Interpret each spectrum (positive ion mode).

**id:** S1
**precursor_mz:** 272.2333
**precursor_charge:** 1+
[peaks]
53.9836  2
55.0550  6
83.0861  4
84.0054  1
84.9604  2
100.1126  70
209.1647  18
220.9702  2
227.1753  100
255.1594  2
Mass differences fit C2H7N to 227.1753. Formula: undetermined. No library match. Observed at 286 s.

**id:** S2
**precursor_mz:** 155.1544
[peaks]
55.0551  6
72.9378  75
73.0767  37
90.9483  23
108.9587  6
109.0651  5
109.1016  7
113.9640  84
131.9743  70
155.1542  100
The ion is C9H19N2+. A better scan would help confirm this. Some main peaks are unassigned, so the spectrum may be mixed. Observed at 285 s.

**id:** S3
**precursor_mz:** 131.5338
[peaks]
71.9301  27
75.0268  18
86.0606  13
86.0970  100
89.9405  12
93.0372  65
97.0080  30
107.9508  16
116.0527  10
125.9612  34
Formula: undetermined. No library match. Observed at 291 s.

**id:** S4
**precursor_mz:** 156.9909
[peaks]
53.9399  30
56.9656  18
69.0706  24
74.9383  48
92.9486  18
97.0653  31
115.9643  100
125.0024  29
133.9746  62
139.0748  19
Likely inorganic or metal-containing ion. A better scan would help confirm this. Observed at 291 s.

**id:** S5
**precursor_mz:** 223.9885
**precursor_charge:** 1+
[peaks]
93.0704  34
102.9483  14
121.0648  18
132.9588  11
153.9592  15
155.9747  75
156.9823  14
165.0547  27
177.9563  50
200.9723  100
Likely inorganic or metal-containing ion. Observed at 291 s.

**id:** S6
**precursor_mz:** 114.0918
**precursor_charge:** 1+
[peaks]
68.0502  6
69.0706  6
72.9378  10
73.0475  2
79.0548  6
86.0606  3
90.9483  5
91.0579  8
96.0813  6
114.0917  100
C6H12NO+; most likely C6H11NO as [M+H]+. No structure assigned. Observed at 290 s.
Structure candidates, most likely first: Caprolactam, OC1=NCCCCC1 as [M+H]+: 37% | Leucine, CC(C)CC(N)C(=O)O as [M+H-H2O]+: 5% | Aminocaproic acid, NCCCCCC(=O)O as [M+H-H2O]+: 4% | other: 54%
Peaks: 68.0502 C4H6N+ (C2H6O lost) | 69.0706 C5H9+ (CH3NO lost) | 79.0548 C6H7+ (H2O + NH3 lost) | 86.0606 C4H8NO+ (C2H4 lost) | 96.0813 C6H10N+ (H2O lost) | 114.0917 C6H12NO+ precursor

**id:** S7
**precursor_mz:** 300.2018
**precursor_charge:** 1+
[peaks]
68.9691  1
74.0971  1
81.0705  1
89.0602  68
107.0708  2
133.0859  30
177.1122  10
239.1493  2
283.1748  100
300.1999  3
The ion is C12H30NO7+. Observed at 284 s.

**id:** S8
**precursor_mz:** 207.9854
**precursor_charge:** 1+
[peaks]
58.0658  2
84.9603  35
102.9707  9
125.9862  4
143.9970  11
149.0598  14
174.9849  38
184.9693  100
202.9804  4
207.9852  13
Likely inorganic or metal-containing ion. Observed at 292 s.

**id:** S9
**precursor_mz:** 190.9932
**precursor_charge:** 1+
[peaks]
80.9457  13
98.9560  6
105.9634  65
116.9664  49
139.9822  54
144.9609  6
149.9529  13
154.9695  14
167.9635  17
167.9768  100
Likely inorganic or metal-containing ion. Observed at 285 s.

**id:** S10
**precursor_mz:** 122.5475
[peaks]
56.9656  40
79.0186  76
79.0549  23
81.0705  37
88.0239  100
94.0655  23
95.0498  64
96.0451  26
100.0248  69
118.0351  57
Formula: undetermined. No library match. Observed at 294 s.

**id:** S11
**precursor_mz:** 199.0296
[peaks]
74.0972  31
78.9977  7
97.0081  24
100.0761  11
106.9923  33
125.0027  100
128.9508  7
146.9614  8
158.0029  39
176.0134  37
Formula: undetermined. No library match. Observed at 295 s.

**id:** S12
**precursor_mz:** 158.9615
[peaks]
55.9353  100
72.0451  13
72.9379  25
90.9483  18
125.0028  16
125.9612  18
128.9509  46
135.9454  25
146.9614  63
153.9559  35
Likely inorganic or metal-containing ion. Observed at 292 s.

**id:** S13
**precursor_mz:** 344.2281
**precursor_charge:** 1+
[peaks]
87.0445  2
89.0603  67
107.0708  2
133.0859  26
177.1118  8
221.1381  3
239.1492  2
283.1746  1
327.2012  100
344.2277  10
[M+NH4]+ of C14H30O8: heptaethylene glycol, OCCOCCOCCOCCOCCOCCOCCO. Observed at 288 s.

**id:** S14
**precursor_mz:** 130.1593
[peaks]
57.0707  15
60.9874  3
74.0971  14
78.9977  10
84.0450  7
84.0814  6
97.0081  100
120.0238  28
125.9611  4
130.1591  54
Ion formula probably C8H20N+. Some main peaks are unassigned, so the spectrum may be mixed. Observed at 286 s.

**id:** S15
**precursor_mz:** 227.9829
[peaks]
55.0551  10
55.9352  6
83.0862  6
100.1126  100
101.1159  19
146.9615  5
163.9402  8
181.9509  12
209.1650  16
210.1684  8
Likely inorganic or metal-containing ion. A better scan would help confirm this. Observed at 287 s.

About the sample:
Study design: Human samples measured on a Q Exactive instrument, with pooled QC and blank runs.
Run type: blank
Method: Q Exactive
Dataset: data grenoble-08-06-2020-blabla
Repository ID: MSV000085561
